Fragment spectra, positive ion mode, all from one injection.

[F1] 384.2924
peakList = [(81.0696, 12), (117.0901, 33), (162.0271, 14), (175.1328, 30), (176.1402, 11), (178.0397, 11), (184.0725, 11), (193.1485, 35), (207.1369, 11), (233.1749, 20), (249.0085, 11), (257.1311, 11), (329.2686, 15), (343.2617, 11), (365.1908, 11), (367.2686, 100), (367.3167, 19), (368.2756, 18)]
Precursor loses NH3 to 367.2686. No formula scored well. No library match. Eluted at 3.7 min.

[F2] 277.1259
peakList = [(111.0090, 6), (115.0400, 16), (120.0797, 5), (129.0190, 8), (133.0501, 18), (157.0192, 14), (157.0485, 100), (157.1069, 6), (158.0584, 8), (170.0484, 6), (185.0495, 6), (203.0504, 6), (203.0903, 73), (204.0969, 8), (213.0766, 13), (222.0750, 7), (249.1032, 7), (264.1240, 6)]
Tentatively Triethyl citrate, CCOC(=O)CC(O)(CC(=O)OCC)C(=O)OCC (C12H20O7, [M+H]+). Class: Carboxylic acids and derivatives. (p = 0.58). Eluted at 3.8 min.
Peak assignments: 111.0090 C5H3O3+ | 115.0400 C5H7O3+ | 129.0190 C5H5O4+ | 133.0501 C5H9O4+ | 157.0485 C7H9O4+ | 203.0903 C9H15O5+ | 213.0766 C10H13O5+
Candidates for C12H20O7 [M+H]+, with the chance of each: Triethyl citrate, CCOC(=O)CC(O)(CC(=O)OCC)C(=O)OCC (58%) | none of these (42%)

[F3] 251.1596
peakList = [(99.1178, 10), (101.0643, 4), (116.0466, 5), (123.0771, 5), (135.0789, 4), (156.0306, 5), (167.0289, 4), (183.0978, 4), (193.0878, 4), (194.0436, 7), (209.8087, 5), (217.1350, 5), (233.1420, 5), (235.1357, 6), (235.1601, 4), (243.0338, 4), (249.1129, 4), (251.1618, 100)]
Precursor loses C5H8 to 183.0978. Fragments with one fitting formula: 99.1178 C7H15+. No formula scored well. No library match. Eluted at 3.9 min.

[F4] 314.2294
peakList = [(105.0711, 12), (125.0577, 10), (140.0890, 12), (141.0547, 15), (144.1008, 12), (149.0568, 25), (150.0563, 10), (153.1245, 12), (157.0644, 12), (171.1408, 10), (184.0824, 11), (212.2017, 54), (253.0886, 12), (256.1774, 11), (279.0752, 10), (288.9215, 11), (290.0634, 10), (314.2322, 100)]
Ion formula probably C17H32NO4+. A better scan would help confirm this. Eluted at 4.0 min.

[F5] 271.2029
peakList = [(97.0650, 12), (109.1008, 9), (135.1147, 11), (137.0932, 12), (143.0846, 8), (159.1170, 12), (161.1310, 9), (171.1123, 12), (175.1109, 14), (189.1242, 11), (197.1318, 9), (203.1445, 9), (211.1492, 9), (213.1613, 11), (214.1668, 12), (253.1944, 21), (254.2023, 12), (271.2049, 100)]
Ion formula C19H27O+; adduct and structure open. A better scan would help confirm this. (p = 0.91). Eluted at 4.0 min.
Peak assignments: 97.0650 C6H9O+ | 109.1008 C8H13+ | 143.0846 C11H11+ | 159.1170 C12H15+ | 161.1310 C12H17+ | 175.1109 C12H15O+ | 197.1318 C15H17+ | 203.1445 C14H19O+ | 211.1492 C16H19+ | 253.1944 C19H25+ | 271.2049 C19H27O+ precursor
Candidates, with the chance of each: Dehydroepiandrosterone, CC12CCC3C(CC=C4CC(O)CCC43C)C1CCC2=O as [M+H-H2O]+ (5%) | CC12CCC3C(CC=C4C=CCCC43C)C1CC(=O)C2 as [M+H]+ (4%) | CC12CCC3C(CCC4CC=CCC43C)C1C=CC2=O as [M+H]+ (4%) | C=C1CCC2C(=CCC3C2CCC2(C)C(=O)CCC32)C1 as [M+H]+ (3%) | none of these (84%)

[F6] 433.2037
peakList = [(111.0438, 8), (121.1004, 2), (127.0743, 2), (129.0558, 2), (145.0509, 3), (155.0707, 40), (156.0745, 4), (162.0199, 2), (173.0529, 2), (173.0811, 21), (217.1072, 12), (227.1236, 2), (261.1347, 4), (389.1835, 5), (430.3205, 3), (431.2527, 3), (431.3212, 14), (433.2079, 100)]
Tentatively 1,4,7,14,17,20-hexaoxacyclohexacosane-8,13,21,26-tetrone, O=C1CCCCC(=O)OCCOCCOC(=O)CCCCC(=O)OCCOCCO1 (C20H32O10, [M+H]+). Class: Carboxylic acids and derivatives. (p = 0.62). Eluted at 4.1 min.
Peak assignments: 111.0438 C6H7O2+ | 121.1004 C9H13+ | 127.0743 C7H11O2+ | 129.0558 C6H9O3+ | 145.0509 C6H9O4+ | 155.0707 C8H11O3+ | 173.0811 C8H13O4+ | 217.1072 C10H17O5+ | 261.1347 C12H21O6+ | 389.1835 C18H29O9+ | 433.2079 C20H33O10+ precursor
Candidates for C20H32O10 [M+H]+, with the chance of each: 1,4,7,14,17,20-hexaoxacyclohexacosane-8,13,21,26-tetrone, O=C1CCCCC(=O)OCCOCCOC(=O)CCCCC(=O)OCCOCCO1 (62%) | none of these (38%)

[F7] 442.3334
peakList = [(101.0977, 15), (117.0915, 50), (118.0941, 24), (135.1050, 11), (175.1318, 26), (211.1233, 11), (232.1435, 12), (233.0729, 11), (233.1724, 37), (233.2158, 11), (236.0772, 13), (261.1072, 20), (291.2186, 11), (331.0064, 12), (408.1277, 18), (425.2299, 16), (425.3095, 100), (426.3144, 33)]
Ion formula probably C21H48NO8+. This ion alone may not settle the call. (p = 0.63). Eluted at 4.1 min.
Peak assignments: 101.0977 C6H13O+ | 117.0915 C6H13O2+ | 175.1318 C9H19O3+ | 233.1724 C12H25O4+ | 425.3095 C21H45O8+

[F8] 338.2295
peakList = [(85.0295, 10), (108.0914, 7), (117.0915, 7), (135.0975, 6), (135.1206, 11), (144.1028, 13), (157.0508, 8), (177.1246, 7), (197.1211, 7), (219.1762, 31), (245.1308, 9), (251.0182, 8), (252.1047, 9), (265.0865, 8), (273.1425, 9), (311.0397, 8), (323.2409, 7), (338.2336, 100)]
Ion formula probably C19H32NO4+. A better scan would help confirm this. Eluted at 4.1 min.

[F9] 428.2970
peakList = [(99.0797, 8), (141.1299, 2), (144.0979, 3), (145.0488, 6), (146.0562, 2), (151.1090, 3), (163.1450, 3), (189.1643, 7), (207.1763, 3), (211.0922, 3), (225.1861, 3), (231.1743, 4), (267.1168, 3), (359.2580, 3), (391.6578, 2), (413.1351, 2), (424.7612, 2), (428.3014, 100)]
No formula scored well. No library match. Eluted at 4.1 min.

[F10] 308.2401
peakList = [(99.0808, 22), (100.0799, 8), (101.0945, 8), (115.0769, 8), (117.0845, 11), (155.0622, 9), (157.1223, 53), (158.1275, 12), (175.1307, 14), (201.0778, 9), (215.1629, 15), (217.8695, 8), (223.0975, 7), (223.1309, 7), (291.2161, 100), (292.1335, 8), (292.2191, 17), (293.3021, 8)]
Ion C15H34NO5+, likely [M+NH4]+ of C15H30O5; structure open. A better scan would help confirm this. (p = 0.78). Eluted at 4.1 min.
Peak assignments: 99.0808 C6H11O+ | 101.0945 C6H13O+ | 115.0769 C6H11O2+ | 157.1223 C9H17O2+ | 215.1629 C12H23O3+ | 291.2161 C15H31O5+
Candidates for C15H30O5 [M+NH4]+, with the chance of each: C=CCOCC(C)OCC(C)OCC(C)OCC(C)O (11%) | none of these (89%)

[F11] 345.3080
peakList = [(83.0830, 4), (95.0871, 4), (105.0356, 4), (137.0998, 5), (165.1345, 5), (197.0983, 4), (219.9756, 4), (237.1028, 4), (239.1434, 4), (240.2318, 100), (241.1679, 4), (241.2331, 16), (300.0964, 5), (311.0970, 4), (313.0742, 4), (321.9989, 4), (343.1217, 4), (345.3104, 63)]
Candidate ion formulas, none certain: C19H41N2O3+, score 0.17. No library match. Eluted at 4.5 min.

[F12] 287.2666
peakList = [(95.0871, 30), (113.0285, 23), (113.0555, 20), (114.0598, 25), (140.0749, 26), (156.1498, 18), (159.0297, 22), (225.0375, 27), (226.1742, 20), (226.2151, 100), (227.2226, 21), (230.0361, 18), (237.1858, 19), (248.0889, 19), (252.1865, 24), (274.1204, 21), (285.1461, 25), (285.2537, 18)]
Ion formula probably C16H35N2O2+. A better scan would help confirm this. Some main peaks are unassigned, so the spectrum may be mixed. Eluted at 4.5 min.

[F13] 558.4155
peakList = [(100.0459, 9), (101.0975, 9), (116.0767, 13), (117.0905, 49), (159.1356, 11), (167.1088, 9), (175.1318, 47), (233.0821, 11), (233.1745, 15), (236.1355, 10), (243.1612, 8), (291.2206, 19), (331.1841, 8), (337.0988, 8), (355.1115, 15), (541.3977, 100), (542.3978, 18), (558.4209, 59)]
Ion formula probably C27H60NO10+. This ion alone may not settle the call. (p = 0.73). Eluted at 4.7 min.
Peak assignments: 101.0975 C6H13O+ | 117.0905 C6H13O2+ | 175.1318 C9H19O3+ | 233.1745 C12H25O4+ | 243.1612 C13H23O4+ | 541.3977 C27H57O10+ | 558.4209 C27H60NO10+ precursor

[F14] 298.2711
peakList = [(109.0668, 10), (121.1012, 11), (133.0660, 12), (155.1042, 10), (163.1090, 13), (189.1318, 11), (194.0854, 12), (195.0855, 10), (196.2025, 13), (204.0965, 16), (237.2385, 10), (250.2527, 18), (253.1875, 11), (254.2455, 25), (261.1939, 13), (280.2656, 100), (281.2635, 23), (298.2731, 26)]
Ion formula probably C18H36NO2+. Eluted at 4.8 min.

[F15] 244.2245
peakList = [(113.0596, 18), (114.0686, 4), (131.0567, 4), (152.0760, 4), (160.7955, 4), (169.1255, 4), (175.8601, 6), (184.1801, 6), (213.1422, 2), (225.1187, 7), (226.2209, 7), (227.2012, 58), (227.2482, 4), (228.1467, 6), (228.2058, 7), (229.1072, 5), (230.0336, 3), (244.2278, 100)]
Ion formula probably C14H30NO2+. A better scan would help confirm this. (p = 0.86). Eluted at 4.8 min.
Peak assignments: 113.0596 C6H9O2+ | 227.2012 C14H27O2+ | 244.2278 C14H30NO2+ precursor

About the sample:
Species: Homo sapiens
Instrument: maXis
Preparation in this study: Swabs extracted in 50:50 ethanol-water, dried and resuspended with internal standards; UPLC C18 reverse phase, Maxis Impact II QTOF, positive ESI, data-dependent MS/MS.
Sample metadata: time: Week 4; material: skin swab, armpit; clinical group: healthy; method: reverse phase C18, positive ESI, Maxis Impact II
Data set: Lululemon clothes study
Repository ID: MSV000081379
